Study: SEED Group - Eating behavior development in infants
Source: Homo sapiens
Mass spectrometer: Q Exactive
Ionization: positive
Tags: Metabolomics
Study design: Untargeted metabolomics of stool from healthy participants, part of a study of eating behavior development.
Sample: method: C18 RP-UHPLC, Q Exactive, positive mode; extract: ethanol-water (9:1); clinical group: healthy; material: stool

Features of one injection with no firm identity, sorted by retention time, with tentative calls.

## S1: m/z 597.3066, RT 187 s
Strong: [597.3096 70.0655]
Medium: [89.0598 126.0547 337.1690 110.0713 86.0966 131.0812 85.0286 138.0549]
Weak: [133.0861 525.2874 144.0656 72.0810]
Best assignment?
Small ions: 144.0656 C6H10NO3+, 138.0549 C7H8NO2+, 131.0812 C5H11N2O2+, 126.0547 C6H8NO2+, 110.0713 C5H8N3+, 89.0598 C4H9O2+, 86.0966 C5H12N+, 85.0286 C4H5O2+, 72.0810 C4H10N+, 70.0655 C4H8N+. No formula scored well. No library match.

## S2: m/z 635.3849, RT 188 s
Strong: [89.0597 [C4H9O2+ from *CCOCCO] 133.0859]
Medium: [87.0441 [C4H7O2+] 177.1121 [C8H17O4+ from *CCOCCOCCOCCO]]
Weak: [131.0702 90.0630 117.0909 73.0651 175.0967 134.0892 447.3466 221.1390]
What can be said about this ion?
Likely HO-PEG14-OH, OCCOCCOCCOCCOCCOCCOCCOCCOCCOCCOCCOCCOCCOCCO (C28H58O15, [M+H]+). Likely class: Organooxygen compounds.
Candidates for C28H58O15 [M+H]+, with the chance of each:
0.83 HO-PEG14-OH, OCCOCCOCCOCCOCCOCCOCCOCCOCCOCCOCCOCCOCCOCCO
0.17 none of these

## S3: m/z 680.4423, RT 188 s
Strong: [89.0597 [C4H9O2+] 133.0859 103.0389 [C4H7O3+] 87.0441 [C4H7O2+]]
Medium: [177.1122 [C8H17O4+] 131.0703 [C6H11O3+] 147.0652 [C6H11O4+]]
Weak: [191.0914 175.0967 161.0445 221.1380 59.0496 447.3463 117.0909]
Which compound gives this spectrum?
C30H66NO15+; most likely C30H62O15 as [M+NH4]+. No structure assigned. Likely class: Organooxygen compounds.
Candidates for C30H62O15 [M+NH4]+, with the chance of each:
0.43 CCOCCOCCOCCOCCOCCOCCOCCOCCOCCOCCOCCOCCOCCOCCO
0.17 OCCOCCOCCOCCOCCOCCOCCCCOCCOCCOCCOCCOCCOCCOCCO
0.40 none of these

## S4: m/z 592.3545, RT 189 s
Strong: [89.0597 [C4H9O2+] 133.0859 70.0654 87.0441 [C4H7O2+]]
Medium: [117.0546 [C5H9O3+] 177.1124 [C8H17O4+] 73.0287 [C3H5O2+] 103.0390 [C4H7O3+] 86.0965 120.0808 126.0551 138.0549 131.0702 [C6H11O3+] 90.0631]
Which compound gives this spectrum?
Tentative composition C25H54NO14+. Likely class: Carboxylic acids and derivatives. This scan alone may not settle the call.

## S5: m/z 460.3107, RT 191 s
Strong: [89.0597 [C4H9O2+] 133.0859 117.0910 [C6H13O2+ from *CCOCCOCC] 73.0650 [C4H9O+ from *CCOCC]]
Medium: [177.1122 [C8H17O4+] 70.0654 87.0441 [C4H7O2+] 161.1172 [C8H17O3+ from *CCOCCOCCOCC] 90.0630]
Weak: [86.0965 257.1854 72.0810 134.0891 447.3479]
Annotation?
Likely PEG-10EO, CCOCCOCCOCCOCCOCCOCCOCCOCCOCCO (C20H42O10, [M+NH4]+). Likely class: Organooxygen compounds.
Candidates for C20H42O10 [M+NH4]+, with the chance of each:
0.73 PEG-10EO, CCOCCOCCOCCOCCOCCOCCOCCOCCOCCO
0.27 none of these

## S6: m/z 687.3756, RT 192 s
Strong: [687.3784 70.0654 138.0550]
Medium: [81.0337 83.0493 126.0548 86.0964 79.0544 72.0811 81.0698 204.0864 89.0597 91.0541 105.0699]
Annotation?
Small ions: 138.0550 C7H8NO2+, 126.0548 C6H8NO2+, 105.0699 C8H9+, 91.0541 C7H7+, 89.0597 C4H9O2+, 86.0964 C5H12N+, 83.0493 C5H7O+, 81.0698 C6H9+, 81.0337 C5H5O+, 79.0544 C6H7+, 72.0811 C4H10N+, 70.0654 C4H8N+. No formula scored well. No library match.

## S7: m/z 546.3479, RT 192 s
Strong: [89.0597 [C4H9O2+] 87.0441 [C4H7O2+] 133.0859]
Medium: [359.0912 70.0654 109.0049 135.0205 177.1121 [C8H17O4+] 153.0311 377.1021 86.0964 341.0810]
Weak: [179.0472 315.1000]
Which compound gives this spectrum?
C24H52NO12+; most likely C24H48O12 as [M+NH4]+. No structure assigned.
Candidates, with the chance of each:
0.28 C=COCCOCCOCCOCCOCCOCCOCCOCCOCCOCCOCCO as [M+NH4]+
0.19 NCCOCCOCCOCCOCCOCCOCCOCCOCCOCCOCCOCCO as [M+H]+
0.08 CCOCCOCCOCCOCCOCCOCCOCCOCCOCCOCCOC(C)=O as [M+NH4]+
0.04 OCCOCCOCCOCCOCCOCCNCCOCCOCCOCCOCCOCCO as [M+H]+
0.41 none of these

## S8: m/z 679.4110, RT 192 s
Strong: [89.0597 [C4H9O2+ from *CCOCCO] 133.0859]
Medium: [87.0441 [C4H7O2+] 177.1122 [C8H17O4+ from *CCOCCOCCOCCO]]
Weak: [131.0703 [C6H11O3+] 73.0650 175.0965 90.0630 447.3473 117.0909 134.0891 107.0704]
Annotation?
Likely HO-PEG15-OH, OCCOCCOCCOCCOCCOCCOCCOCCOCCOCCOCCOCCOCCOCCOCCO (C30H62O16, [M+H]+). Likely class: Organooxygen compounds.
Candidates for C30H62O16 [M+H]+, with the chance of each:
0.86 HO-PEG15-OH, OCCOCCOCCOCCOCCOCCOCCOCCOCCOCCOCCOCCOCCOCCOCCO
0.14 none of these

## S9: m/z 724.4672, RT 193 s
Strong: [89.0597 [C4H9O2+] 133.0859 103.0389 [C4H7O3+] 87.0441 [C4H7O2+]]
Medium: [177.1121 [C8H17O4+] 131.0703 [C6H11O3+] 147.0651 [C6H11O4+]]
Weak: [447.3475 191.0914 70.0654 175.0966 161.0447 81.0336 107.0703]
Best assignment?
Tentative composition C32H70NO16+. Likely class: Organooxygen compounds.

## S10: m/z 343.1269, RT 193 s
Strong: [325.1158 [C16H18N2NaO4+ (loss of H2O)] 343.1270 [precursor] 89.0597 [C4H9O2+] 70.0654 [C4H8N+] 281.1255 [C15H18N2NaO2+ (loss of CH2O3)] 86.0965 [C5H12N+] 169.0608 [C7H9N2O3+] 133.0859 72.0810 [C4H10N+]]
Medium: [112.0505 120.0807 [C8H10N+] 84.0809 [C5H10N+] 191.0452 [C9H7N2O3+] 138.1151]
What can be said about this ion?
Tentative composition C16H20N2NaO5+.
Candidates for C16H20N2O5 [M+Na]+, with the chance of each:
0.06 Cc1ncc(Cc2nc(C)c(O)c(CO)c2CO)c(CO)c1O
0.06 Cc1ncc(CO)c(Cc2nc(C)c(O)c(CO)c2CO)c1O
0.88 none of these

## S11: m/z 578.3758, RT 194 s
Strong: [89.0597 [C4H9O2+] 103.0753 [C5H11O2+ from *CCOCCOC] 59.0496 [C3H7O+] 133.0859 147.1016 [C7H15O3+ from *CCOCCOCCOC] 87.0441 [C4H7O2+]]
Medium: [70.0654 177.1121 [C8H17O4+] 73.0287 [C3H5O2+] 85.0285 [C4H5O2+] 131.0703 [C6H11O3+] 433.2366]
Weak: [117.0909 [C6H13O2+] 86.0966]
What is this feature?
Likely COCCOCCOCCOCCOCCOCCOCCOCCOCCOCCOCCOCCO (C25H52O13, [M+NH4]+). Likely class: Organooxygen compounds.
Candidates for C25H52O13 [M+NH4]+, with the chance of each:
0.71 COCCOCCOCCOCCOCCOCCOCCOCCOCCOCCOCCOCCO
0.29 none of these

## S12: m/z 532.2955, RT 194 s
Strong: [87.0441 [C4H7O2+]]
Medium: [89.0597 [C4H9O2+] 103.0390 [C4H7O3+] 70.0654 133.0859 138.0220 190.1226 [C12H16NO+]]
Weak: [88.0394 86.0965 131.0704 116.0707 301.1529 72.0810 180.1017]
Which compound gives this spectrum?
C22H46NO13+; most likely C22H42O13 as [M+NH4]+. No structure assigned. Likely class: Carboxylic acids and derivatives.
Candidates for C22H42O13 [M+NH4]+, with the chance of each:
0.49 CC(=O)OCCOCCOCCOCCOCCOCCOCCOCCOCCOCC(=O)O
0.13 O=CCOCCOCCOCCOCCOCCOCCOCCOCCOCCOCC(=O)O
0.05 COC(=O)CCOCCOCCOCCOCCOCCOCCOCCOCCOCC(=O)O
0.33 none of these

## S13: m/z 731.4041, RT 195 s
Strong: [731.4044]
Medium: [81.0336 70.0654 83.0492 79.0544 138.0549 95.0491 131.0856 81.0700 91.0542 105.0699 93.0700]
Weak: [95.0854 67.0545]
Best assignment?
Small ions: 138.0549 C7H8NO2+, 131.0856 C10H11+, 105.0699 C8H9+, 95.0854 C7H11+, 95.0491 C6H7O+, 93.0700 C7H9+, 91.0542 C7H7+, 83.0492 C5H7O+, 81.0700 C6H9+, 81.0336 C5H5O+, 79.0544 C6H7+, 70.0654 C4H8N+, 67.0545 C5H7+. No formula scored well. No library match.

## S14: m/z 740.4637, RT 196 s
Strong: [89.0597 [C4H9O2+ from *CCOCCO] 133.0859 87.0441 [C4H7O2+]]
Medium: [177.1120 [C8H17O4+ from *CCOCCOCCOCCO]]
Weak: [131.0702 [C6H11O3+] 73.0650 175.0964 117.0908 90.0630 221.1385 73.0286 447.3467 134.0893]
What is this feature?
Likely HO-PEG16-OH, OCCOCCOCCOCCOCCOCCOCCOCCOCCOCCOCCOCCOCCOCCOCCOCCO (C32H66O17, [M+NH4]+). Likely class: Organooxygen compounds.
Candidates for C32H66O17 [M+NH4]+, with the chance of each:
0.84 HO-PEG16-OH, OCCOCCOCCOCCOCCOCCOCCOCCOCCOCCOCCOCCOCCOCCOCCOCCO
0.16 none of these

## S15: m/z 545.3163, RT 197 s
Strong: [87.0441 [C4H7O2+] 89.0597 [C4H9O2+]]
Medium: [133.0859]
Weak: [131.0703 177.1121 115.0753 88.0474 70.0654]
Which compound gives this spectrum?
Tentative composition C24H49O13+.

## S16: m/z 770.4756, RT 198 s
Strong: [89.0596 [C4H9O2+] 87.0441 [C4H7O2+] 133.0858 131.0702 [C6H11O3+]]
Medium: [177.1120 [C8H17O4+] 175.0964 [C8H15O4+] 59.0495 [C3H7O+] 103.0753 [C5H11O2+] 113.0595 [C6H9O2+]]
Weak: [103.0389 [C4H7O3+] 447.3466 219.1226 73.0650 147.1015]
What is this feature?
Tentative composition C33H72NO18+.

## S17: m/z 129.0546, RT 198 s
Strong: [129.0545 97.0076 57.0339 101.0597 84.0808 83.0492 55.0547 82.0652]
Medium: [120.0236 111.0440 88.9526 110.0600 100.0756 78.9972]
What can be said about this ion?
Mass differences fit H2O to 111.0440, CO to 101.0597, CH2O2 to 83.0492, C2H2O3 to 55.0547. Small ions: 111.0440 C6H7O2+, 101.0597 C5H9O2+, 83.0492 C5H7O+, 57.0339 C3H5O+, 55.0547 C4H7+. No formula scored well. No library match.

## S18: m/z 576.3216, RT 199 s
Strong: [87.0441 [C4H7O2+] 103.0389 [C4H7O3+]]
Medium: [89.0597 [C4H9O2+] 133.0859 217.1184 70.0654]
Weak: [131.0703 [C6H11O3+] 147.0651 103.0754 219.1230 233.1645 120.0807 177.1123 86.0965]
What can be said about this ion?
Tentatively CC(=O)OCCOCCOCCOCCOCCOCCOCCOCCOCCOCCOCC(=O)O (C24H46O14, [M+NH4]+). Likely class: Carboxylic acids and derivatives.
Candidates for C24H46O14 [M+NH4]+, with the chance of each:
0.51 CC(=O)OCCOCCOCCOCCOCCOCCOCCOCCOCCOCCOCC(=O)O
0.06 O=CCOCCOCCOCCOCCOCCOCCOCCOCCOCCOCCOCC(=O)O
0.43 none of these

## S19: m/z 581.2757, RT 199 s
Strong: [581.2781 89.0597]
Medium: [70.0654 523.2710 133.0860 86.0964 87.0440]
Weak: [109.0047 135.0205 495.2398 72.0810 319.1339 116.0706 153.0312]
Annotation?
Small ions: 116.0706 C5H10NO2+, 89.0597 C4H9O2+, 87.0440 C4H7O2+, 86.0964 C5H12N+, 72.0810 C4H10N+, 70.0654 C4H8N+. No formula scored well. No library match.

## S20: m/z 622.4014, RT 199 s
Strong: [257.1283 303.1334 89.0597 [C4H9O2+] 103.0753 [C5H11O2+] 59.0496 [C3H7O+] 133.0859 87.0441 [C4H7O2+]]
Medium: [147.1015 [C7H15O3+] 73.0287 [C3H5O2+] 70.0654 285.1228 177.1125 [C8H17O4+] 131.0702 [C6H11O3+] 229.1337]
Which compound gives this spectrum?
Tentative composition C27H60NO14+. This ion alone may not settle the call.

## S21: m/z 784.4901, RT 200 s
Strong: [89.0597 [C4H9O2+ from *CCOCCO] 133.0859 87.0441 [C4H7O2+]]
Medium: [177.1122 [C8H17O4+ from *CCOCCOCCOCCO] 131.0703 [C6H11O3+]]
Weak: [73.0650 175.0965 117.0909 90.0629 221.1386 103.0390 73.0286 447.3473 113.0597]
What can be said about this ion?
Likely HO-PEG17-OH, OCCOCCOCCOCCOCCOCCOCCOCCOCCOCCOCCOCCOCCOCCOCCOCCOCCO (C34H70O18, [M+NH4]+). Likely class: Organooxygen compounds.
Candidates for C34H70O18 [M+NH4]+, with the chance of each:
0.87 HO-PEG17-OH, OCCOCCOCCOCCOCCOCCOCCOCCOCCOCCOCCOCCOCCOCCOCCOCCOCCO
0.13 none of these

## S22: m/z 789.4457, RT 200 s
Strong: [789.4467 [precursor]]
Medium: [81.0337 [C5H5O+] 79.0543 [C6H7+] 131.0857 [C10H11+] 83.0493 [C5H7O+] 95.0491 [C6H7O+]]
Weak: [91.0542 [C7H7+] 81.0699 [C6H9+] 123.0805 [C8H11O+] 89.0597 [C4H9O2+ from *CCOCCO] 93.0699 [C7H9+] 105.0699 [C8H9+] 138.0546 55.0547 [C4H7+]]
Which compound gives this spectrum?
Likely HO-PEG17-OH, OCCOCCOCCOCCOCCOCCOCCOCCOCCOCCOCCOCCOCCOCCOCCOCCOCCO (C34H70O18, [M+Na]+). This ion alone may not settle the call.

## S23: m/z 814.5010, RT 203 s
Strong: [87.0441 [C4H7O2+] 89.0597 [C4H9O2+] 133.0859 131.0703 [C6H11O3+]]
Medium: [175.0966 [C8H15O4+] 177.1121 [C8H17O4+] 103.0753 [C5H11O2+] 59.0496 [C3H7O+] 103.0389 [C4H7O3+] 81.0336 [C5H5O+]]
Weak: [113.0596 [C6H9O2+] 447.3464 [C28H47O4+] 95.0491 [C6H7O+] 219.1220]
What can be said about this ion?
C35H76NO19+; most likely C35H72O19 as [M+NH4]+. No structure assigned. This scan alone may not settle the call.
Candidates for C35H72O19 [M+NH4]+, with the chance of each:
0.06 OCCOCCOCCOCCOCCOCCOCCOCCOCCOCCOCCOCCOCCOCCOCCOCCOCC(O)CO (in silico)
0.04 OCCOCCOCCOCCOCC(COCCOCCOCCO)(COCCOCCOCCOCCO)COCCOCCOCCOCCO
0.90 none of these

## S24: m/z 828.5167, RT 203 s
Strong: [89.0597 [C4H9O2+ from *CCOCCO] 133.0859 87.0441 [C4H7O2+]]
Medium: [177.1121 [C8H17O4+ from *CCOCCOCCOCCO] 131.0703 [C6H11O3+]]
Weak: [175.0964 73.0650 117.0911 221.1387 73.0287 90.0630 447.3481 107.0703 113.0595]
What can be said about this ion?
Likely OCCOCCOCCOCCOCCOCCOCCOCCOCCOCCOCCOCCOCCOCCOCCOCCOCCOCCO (C36H74O19, [M+NH4]+). Likely class: Organooxygen compounds.
Candidates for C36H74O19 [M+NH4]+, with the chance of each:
0.70 OCCOCCOCCOCCOCCOCCOCCOCCOCCOCCOCCOCCOCCOCCOCCOCCOCCOCCO
0.30 none of these

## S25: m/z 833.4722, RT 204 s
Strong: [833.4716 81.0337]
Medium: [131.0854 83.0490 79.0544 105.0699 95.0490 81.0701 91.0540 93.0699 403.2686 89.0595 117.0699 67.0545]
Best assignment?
Small ions: 131.0854 C10H11+, 117.0699 C9H9+, 105.0699 C8H9+, 95.0490 C6H7O+, 93.0699 C7H9+, 91.0540 C7H7+, 89.0595 C4H9O2+, 83.0490 C5H7O+, 81.0701 C6H9+, 81.0337 C5H5O+, 79.0544 C6H7+, 67.0545 C5H7+. No formula scored well. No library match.

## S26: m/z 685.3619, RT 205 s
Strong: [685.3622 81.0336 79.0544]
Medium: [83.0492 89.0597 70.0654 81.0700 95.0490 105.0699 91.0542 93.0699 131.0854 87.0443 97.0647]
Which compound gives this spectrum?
Small ions: 131.0854 C10H11+, 105.0699 C8H9+, 97.0647 C6H9O+, 95.0490 C6H7O+, 93.0699 C7H9+, 91.0542 C7H7+, 89.0597 C4H9O2+, 87.0443 C4H7O2+, 83.0492 C5H7O+, 81.0700 C6H9+, 81.0336 C5H5O+, 79.0544 C6H7+, 70.0654 C4H8N+. No formula scored well. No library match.

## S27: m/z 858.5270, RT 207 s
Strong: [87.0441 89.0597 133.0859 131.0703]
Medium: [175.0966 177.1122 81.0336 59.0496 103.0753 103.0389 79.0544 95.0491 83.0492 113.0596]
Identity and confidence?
Small ions: 131.0703 C6H11O3+, 113.0596 C6H9O2+, 103.0753 C5H11O2+, 103.0389 C4H7O3+, 95.0491 C6H7O+, 89.0597 C4H9O2+, 87.0441 C4H7O2+, 83.0492 C5H7O+, 81.0336 C5H5O+, 79.0544 C6H7+, 59.0496 C3H7O+. No formula scored well. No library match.

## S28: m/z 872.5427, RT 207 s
Strong: [89.0597 [C4H9O2+ from *CCOCCO] 133.0859 87.0441 [C4H7O2+]]
Medium: [177.1121 [C8H17O4+ from *CCOCCOCCOCCO] 131.0703 [C6H11O3+]]
Weak: [175.0965 73.0650 117.0909 447.3470 81.0336 103.0389 113.0596 73.0286 107.0702]
Identity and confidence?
Likely OCCOCCOCCOCCOCCOCCOCCOCCOCCOCCOCCOCCOCCOCCOCCOCCOCCOCCOCCO (C38H78O20, [M+NH4]+). Likely class: Organooxygen compounds.
Candidates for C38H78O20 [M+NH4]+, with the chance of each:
0.73 OCCOCCOCCOCCOCCOCCOCCOCCOCCOCCOCCOCCOCCOCCOCCOCCOCCOCCOCCO
0.27 none of these

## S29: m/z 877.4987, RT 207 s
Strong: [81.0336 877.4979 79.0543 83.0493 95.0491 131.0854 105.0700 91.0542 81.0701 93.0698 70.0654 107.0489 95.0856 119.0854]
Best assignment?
Small ions: 131.0854 C10H11+, 119.0854 C9H11+, 105.0700 C8H9+, 95.0856 C7H11+, 95.0491 C6H7O+, 93.0698 C7H9+, 91.0542 C7H7+, 83.0493 C5H7O+, 81.0701 C6H9+, 81.0336 C5H5O+, 79.0543 C6H7+, 70.0654 C4H8N+. No formula scored well. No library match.
